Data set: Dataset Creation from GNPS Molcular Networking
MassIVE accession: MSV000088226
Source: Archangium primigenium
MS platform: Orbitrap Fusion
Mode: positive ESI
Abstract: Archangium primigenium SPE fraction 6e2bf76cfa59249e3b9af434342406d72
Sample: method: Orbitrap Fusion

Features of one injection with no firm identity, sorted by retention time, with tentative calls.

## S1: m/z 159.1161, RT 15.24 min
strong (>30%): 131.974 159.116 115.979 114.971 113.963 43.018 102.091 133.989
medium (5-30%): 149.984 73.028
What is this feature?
Ion formula probably C12H15+. The call may need more than this one scan. Much of the strong signal is not assigned to this ion.

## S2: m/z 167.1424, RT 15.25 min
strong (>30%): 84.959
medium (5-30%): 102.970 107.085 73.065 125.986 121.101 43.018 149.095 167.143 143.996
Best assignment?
C11H19O+; most likely C11H18O as [M+H]+. No structure assigned. Much of the strong signal is not assigned to this ion.

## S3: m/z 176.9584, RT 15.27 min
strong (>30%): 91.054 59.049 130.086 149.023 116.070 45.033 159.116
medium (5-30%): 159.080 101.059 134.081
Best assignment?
No confident formula. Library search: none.

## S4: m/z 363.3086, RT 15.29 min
strong (>30%): 89.059 57.070 [C4H9+] 74.096 71.085 [C5H11+]
medium (5-30%): 151.096 [C6H15O4+] 133.086 85.101 [C6H13+] 59.049 [C3H7O+] 70.065 195.122 [C8H19O5+]
Which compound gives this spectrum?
Tentatively 2-[2-[2-[2-(5-methylundecoxy)ethoxy]ethoxy]ethoxy]ethanol, CCCCCCC(C)CCCCOCCOCCOCCOCCO or a related isomer (C20H42O5, [M+H]+). Likely class: Organooxygen compounds.
Chance of each structure for C20H42O5 [M+H]+: 3,6,9,12-Tetraoxatetracosan-1-ol, CCCCCCCCCCCCOCCOCCOCCOCCO 30% | 2-[2-[2-[2-(3-methylundecoxy)ethoxy]ethoxy]ethoxy]ethanol, CCCCCCCCC(C)CCOCCOCCOCCOCCO 7% | 2-[2-[2-[2-(5-methylundecoxy)ethoxy]ethoxy]ethoxy]ethanol, CCCCCCC(C)CCCCOCCOCCOCCOCCO 6% | 2-[2-[2-[2-(4-methylundecoxy)ethoxy]ethoxy]ethoxy]ethanol, CCCCCCCC(C)CCCOCCOCCOCCOCCO 3% | other 54%

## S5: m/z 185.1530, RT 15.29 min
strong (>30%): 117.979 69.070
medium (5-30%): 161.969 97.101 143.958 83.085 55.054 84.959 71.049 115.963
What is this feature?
C11H21O2+; most likely C11H20O2 as [M+H]+. No structure assigned. Much of the strong signal is not assigned to this ion.

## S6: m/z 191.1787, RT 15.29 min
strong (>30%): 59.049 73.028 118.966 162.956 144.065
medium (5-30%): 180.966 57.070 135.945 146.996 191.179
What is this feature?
Ion formula probably C14H23+. The call may need more than this one scan. Much of the strong signal is not assigned to this ion.

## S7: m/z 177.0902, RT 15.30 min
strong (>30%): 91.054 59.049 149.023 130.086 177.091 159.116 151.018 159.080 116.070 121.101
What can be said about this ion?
C11H13O2+; most likely C11H12O2 as [M+H]+. No structure assigned.

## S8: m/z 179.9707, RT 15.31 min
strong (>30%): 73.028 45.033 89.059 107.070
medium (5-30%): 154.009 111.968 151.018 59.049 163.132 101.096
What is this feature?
No confident formula. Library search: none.

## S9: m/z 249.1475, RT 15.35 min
strong (>30%): 59.049 [C3H7O+] 221.046 226.922 161.096 [C11H13O+ (loss of C4H8O2)] 115.075 [C6H11O2+] 249.148 [C15H21O3+ precursor] 231.137 [C15H19O2+ (loss of H2O)] 193.121 [C12H17O2+ (loss of C3H4O)]
medium (5-30%): 57.070 [C4H9+] 101.059 [C5H9O2+]
Identity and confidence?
C15H21O3+; most likely C15H20O3 as [M+H]+. No structure assigned.

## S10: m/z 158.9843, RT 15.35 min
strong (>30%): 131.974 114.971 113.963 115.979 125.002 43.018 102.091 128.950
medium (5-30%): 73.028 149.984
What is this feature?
Reads as iron adduct ion (FeC3H7N2O2+).

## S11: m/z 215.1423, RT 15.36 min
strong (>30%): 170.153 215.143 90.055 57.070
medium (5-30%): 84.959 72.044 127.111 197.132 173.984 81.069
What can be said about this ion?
Ion formula probably C15H19O+. Much of the strong signal is not assigned to this ion.

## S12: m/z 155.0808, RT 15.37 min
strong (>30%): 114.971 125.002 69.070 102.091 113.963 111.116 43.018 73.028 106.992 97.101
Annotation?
Ion formula probably C7H11N2O2+. Much of the strong signal is not assigned to this ion.

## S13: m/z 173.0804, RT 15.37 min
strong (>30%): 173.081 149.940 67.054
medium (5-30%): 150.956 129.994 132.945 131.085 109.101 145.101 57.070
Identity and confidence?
Ion formula probably C8H13O4+. The call may need more than this one scan.

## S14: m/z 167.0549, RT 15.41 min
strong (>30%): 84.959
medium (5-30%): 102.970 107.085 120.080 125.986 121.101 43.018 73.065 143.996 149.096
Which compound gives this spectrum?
Low-mass fragments fit 43.018 C2H3O+. No confident formula. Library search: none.

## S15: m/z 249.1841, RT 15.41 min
strong (>30%): 249.184 [C16H25O2+ precursor] 221.047 59.049 [C3H7O+] 226.922 161.096 [C11H13O+ (loss of C5H12O)] 115.075 [C6H11O2+] 193.122 [C12H17O2+ (loss of C4H8)] 101.059 [C5H9O2+] 231.137
medium (5-30%): 57.070 [C4H9+]
Annotation?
Ion formula probably C16H25O2+.

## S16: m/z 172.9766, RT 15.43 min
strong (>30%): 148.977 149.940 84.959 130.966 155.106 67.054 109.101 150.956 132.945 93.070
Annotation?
Precursor loses C2H2O to 130.966. No confident formula. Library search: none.

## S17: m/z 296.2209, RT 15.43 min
strong (>30%): 59.049 [C3H7O+] 73.028 [C3H5O2+] 282.051 258.078 87.044 [C4H7O2+] 109.101 [C8H13+] 81.070 [C6H9+] 95.085 [C7H11+] 133.086 276.089
Which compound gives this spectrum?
Ion formula probably C17H30NO3+.

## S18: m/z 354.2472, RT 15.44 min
strong (>30%): 87.044 [C4H7O2+] 59.049 [C3H7O+]
medium (5-30%): 117.091 [C6H13O2+] 73.028 [C3H5O2+] 101.059 [C5H9O2+] 175.132 [C9H19O3+] 57.033 [C3H5O+] 89.059 [C4H9O2+] 308.899
weak (<5%): 206.117
Annotation?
Ion formula probably C16H36NO7+.

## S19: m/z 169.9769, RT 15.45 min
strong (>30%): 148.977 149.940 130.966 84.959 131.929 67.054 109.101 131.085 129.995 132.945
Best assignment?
No confident formula. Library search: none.

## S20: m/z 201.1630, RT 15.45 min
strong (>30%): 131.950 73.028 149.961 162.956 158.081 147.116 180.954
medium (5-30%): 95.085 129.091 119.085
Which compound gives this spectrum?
Ion formula probably C15H21+. The call may need more than this one scan. Much of the strong signal is not assigned to this ion.

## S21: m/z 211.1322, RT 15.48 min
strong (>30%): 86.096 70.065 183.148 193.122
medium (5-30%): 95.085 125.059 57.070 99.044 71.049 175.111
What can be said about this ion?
Precursor loses H2O to 193.122, 2 H2O to 175.111. Low-mass fragments fit 125.059 C7H9O2+, 99.044 C5H7O2+, 95.085 C7H11+, 86.096 C5H12N+, 71.049 C4H7O+, 57.070 C4H9+. Commonly read as 86.096 (leucine or isoleucine immonium), though other structures fit. No confident formula. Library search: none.

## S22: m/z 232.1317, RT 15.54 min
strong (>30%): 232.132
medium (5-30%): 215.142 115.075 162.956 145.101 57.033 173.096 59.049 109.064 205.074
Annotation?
Low-mass fragments fit 145.101 C11H13+, 115.075 C6H11O2+, 109.064 C7H9O+, 59.049 C3H7O+, 57.033 C3H5O+. No confident formula. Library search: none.

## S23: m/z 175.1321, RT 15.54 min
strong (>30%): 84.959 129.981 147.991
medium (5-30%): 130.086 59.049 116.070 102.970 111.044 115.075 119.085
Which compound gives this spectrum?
C9H19O3+; most likely C9H18O3 as [M+H]+. No structure assigned. Much of the strong signal is not assigned to this ion.

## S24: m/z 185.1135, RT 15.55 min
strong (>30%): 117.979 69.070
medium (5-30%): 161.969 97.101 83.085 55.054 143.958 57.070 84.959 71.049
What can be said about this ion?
Low-mass fragments fit 57.070 C4H9+. No confident formula. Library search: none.

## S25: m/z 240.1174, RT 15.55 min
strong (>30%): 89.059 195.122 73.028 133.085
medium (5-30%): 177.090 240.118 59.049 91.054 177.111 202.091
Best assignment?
Low-mass fragments fit 91.054 C7H7+, 73.028 C3H5O2+, 59.049 C3H7O+. No confident formula. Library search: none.

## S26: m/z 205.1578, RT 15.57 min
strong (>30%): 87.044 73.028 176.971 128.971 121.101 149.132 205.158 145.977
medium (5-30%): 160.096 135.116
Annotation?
Ion formula C14H21O+; adduct and structure open. Much of the strong signal is not assigned to this ion.

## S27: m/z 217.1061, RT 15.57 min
strong (>30%): 173.080 [C8H13O4+ (loss of C2H4O)] 217.106 [C10H17O5+ precursor] 155.070 [C8H11O3+ (loss of C2H6O2)] 170.153 199.147 111.044 [C6H7O2+]
medium (5-30%): 157.101 129.054 [C6H9O3+ (loss of C4H8O2)] 89.059 [C4H9O2+] 90.055
What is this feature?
Tentatively Lactone G (AA-DEG), O=C1CCCCC(=O)OCCOCCO1 or a related isomer (C10H16O5, [M+H]+).
Chance of each structure for C10H16O5 [M+H]+: Lactone G (AA-DEG), O=C1CCCCC(=O)OCCOCCO1 25% | other 75%

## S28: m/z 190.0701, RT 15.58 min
strong (>30%): 73.028 [C3H5O2+] 144.065 [C6H10NO3+ (loss of CH2O2)]
medium (5-30%): 162.956 59.049 [C3H7O+] 118.966 180.966 73.064 [C4H9O+] 135.945 179.982 167.055
What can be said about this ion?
C7H12NO5+; most likely C7H11NO5 as [M+H]+. No structure assigned.

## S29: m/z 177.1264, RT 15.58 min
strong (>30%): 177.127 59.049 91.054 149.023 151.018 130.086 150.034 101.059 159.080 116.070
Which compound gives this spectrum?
C12H17O+; most likely C12H16O as [M+H]+. No structure assigned.

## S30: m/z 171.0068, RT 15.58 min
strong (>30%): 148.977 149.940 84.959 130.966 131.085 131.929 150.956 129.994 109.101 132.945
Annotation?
No confident formula. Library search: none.

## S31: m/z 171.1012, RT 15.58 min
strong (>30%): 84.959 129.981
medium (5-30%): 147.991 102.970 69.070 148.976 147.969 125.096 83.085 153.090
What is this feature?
Ion formula C9H15O3+; adduct and structure open. Another ion of the same compound would help confirm this. Much of the strong signal is not assigned to this ion.

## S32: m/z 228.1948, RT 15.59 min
strong (>30%): 181.097 95.085 [C7H11+]
medium (5-30%): 109.101 [C8H13+] 175.148 [C13H19+ (loss of 2 H2O + NH3)] 83.085 [C6H11+] 57.070 [C4H9+] 81.070 [C6H9+] 97.101 [C7H13+] 155.046 183.078
What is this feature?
C13H26NO2+; most likely C13H22O2 as [M+NH4]+. No structure assigned.

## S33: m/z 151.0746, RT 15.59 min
strong (>30%): 45.033 [C2H5O+] 109.064 [C7H9O+ (loss of C2H2O)] 89.059
medium (5-30%): 123.080 [C8H11O+ (loss of CO)] 126.014 151.075 [C9H11O2+ precursor] 123.116 59.049 [C3H7O+ (loss of C6H4O)] 109.101 43.018 [C2H3O+]
What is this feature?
C9H11O2+; most likely C9H10O2 as [M+H]+. No structure assigned.

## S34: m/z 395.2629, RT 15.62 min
strong (>30%): 101.059 [C5H9O2+] 87.044 [C4H7O2+]
medium (5-30%): 59.049 [C3H7O+] 89.059 [C4H9O2+] 133.086 [C6H13O3+]
weak (<5%): 57.070 [C4H9+] 117.091 70.065 71.085 85.101
Annotation?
C19H39O8+; most likely C19H38O8 as [M+H]+. No structure assigned.
